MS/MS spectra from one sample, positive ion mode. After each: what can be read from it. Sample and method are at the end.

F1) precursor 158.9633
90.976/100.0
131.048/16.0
Likely inorganic or metal-containing ion. Elutes at 16.0 min.

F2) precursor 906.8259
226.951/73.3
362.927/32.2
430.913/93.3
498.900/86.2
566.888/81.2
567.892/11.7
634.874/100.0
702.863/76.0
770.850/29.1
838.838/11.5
Likely salt cluster ion: C13H13O26Na14+. Elutes at 15.6 min.

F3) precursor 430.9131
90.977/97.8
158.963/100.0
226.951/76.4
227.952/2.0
Likely salt cluster ion: C6H6O12Na7+. Elutes at 15.9 min.

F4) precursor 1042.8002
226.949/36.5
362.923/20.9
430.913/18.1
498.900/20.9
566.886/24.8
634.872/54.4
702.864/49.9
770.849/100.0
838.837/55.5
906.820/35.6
Likely salt cluster ion: C15H13O28F3Na15+. Elutes at 15.7 min.

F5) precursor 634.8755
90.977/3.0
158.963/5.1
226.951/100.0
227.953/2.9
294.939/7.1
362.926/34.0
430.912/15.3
Likely inorganic or metal-containing ion. Elutes at 16.0 min.

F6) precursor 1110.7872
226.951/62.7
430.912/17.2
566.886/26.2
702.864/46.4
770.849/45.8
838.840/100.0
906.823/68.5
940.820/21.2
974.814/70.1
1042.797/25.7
Likely salt cluster ion: C16H12O28F6Na15+. Elutes at 15.7 min.

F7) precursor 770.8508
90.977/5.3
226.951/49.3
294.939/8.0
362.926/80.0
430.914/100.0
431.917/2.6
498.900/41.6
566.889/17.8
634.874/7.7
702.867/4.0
Likely salt cluster ion: C11H7O18F6Na10+. Elutes at 16.1 min.

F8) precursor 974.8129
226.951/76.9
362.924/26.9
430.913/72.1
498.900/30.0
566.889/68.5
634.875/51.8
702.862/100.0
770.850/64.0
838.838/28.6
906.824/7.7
Likely salt cluster ion: C14H14O28Na15+. Elutes at 15.6 min.

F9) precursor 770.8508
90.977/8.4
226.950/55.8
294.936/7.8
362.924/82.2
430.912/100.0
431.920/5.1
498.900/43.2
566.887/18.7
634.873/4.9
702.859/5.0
Likely salt cluster ion: C11H7O18F6Na10+. Elutes at 15.6 min.

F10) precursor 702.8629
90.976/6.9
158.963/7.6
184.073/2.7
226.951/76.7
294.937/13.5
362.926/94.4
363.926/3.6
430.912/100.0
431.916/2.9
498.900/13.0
Likely salt cluster ion: C10H10O20Na11+. Elutes at 16.1 min.

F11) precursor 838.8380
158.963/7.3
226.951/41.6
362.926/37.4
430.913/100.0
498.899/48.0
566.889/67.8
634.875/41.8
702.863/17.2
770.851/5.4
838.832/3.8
Likely salt cluster ion: C12H8O20F6Na11+. Elutes at 16.1 min.

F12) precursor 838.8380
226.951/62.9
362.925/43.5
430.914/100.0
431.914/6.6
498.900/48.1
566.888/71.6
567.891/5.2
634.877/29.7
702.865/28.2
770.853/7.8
Likely salt cluster ion: C12H8O20F6Na11+. Elutes at 15.6 min.

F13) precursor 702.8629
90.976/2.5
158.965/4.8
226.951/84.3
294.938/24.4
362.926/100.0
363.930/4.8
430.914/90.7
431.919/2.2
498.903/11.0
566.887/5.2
Likely salt cluster ion: C10H6O16F6Na9+. Elutes at 15.5 min.

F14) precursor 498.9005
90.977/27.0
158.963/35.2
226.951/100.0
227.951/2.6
Likely inorganic or metal-containing ion. Elutes at 16.1 min.

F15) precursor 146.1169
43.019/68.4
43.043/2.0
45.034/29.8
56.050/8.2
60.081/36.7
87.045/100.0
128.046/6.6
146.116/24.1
Ion C7H16NO2+, likely [M]+ of C7H16NO2; structure open. Elutes at 16.0 min.
Possible structures for C7H16NO2 [M]+ (probability): Deoxycarnitine, C[N+](C)(C)CCCC(=O)O: 49%; Acetylcholine, CC(=O)OCC[N+](C)(C)C: 10%; something else: 41%
Fragment ions: 146.116 C7H16NO2+ (precursor); 87.045 C4H7O2+; 60.081 C3H10N+; 56.050 C3H6N+; 45.034 C2H5O+; 43.019 C2H3O+

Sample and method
Source: Homo sapiens
Instrument: 6545 Q-TOF LC/MS
Dose: 10 uL injection
Data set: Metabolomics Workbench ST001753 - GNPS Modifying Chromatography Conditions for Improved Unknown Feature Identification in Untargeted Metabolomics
Keywords: GNPS
